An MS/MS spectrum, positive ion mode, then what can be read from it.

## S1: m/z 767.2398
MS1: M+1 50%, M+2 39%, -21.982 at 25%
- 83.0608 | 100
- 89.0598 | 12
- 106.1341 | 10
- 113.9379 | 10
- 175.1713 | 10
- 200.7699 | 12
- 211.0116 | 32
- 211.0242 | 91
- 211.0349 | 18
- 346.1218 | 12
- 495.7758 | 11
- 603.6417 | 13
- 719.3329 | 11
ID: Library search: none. No formula scored well. By mass alone: 89.0598 C4H9O2+, 83.0608 C4H7N2+. tR 376 s. Energy setting: 30.

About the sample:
Mass spectrometer: Thermo Q Exactive HF-X Orbitrap
Preparation in this study: Plasma fractionated by FPLC (Superose 6); lipids extracted with MTBE/methanol/water with SPLASH internal standard; reversed-phase C30 LC-MS, Q Exactive HF-X, polarity switching, 200-1400 m/z.
Sample: run type: pooled QC; method: reversed phase C30, polarity switching; sec fraction: QC Pool; material: Blood (plasma); chromatography: Reversed phase; Thermo Accucore C30 (150 x 2.1 mm, 2.6 µm)
Dataset: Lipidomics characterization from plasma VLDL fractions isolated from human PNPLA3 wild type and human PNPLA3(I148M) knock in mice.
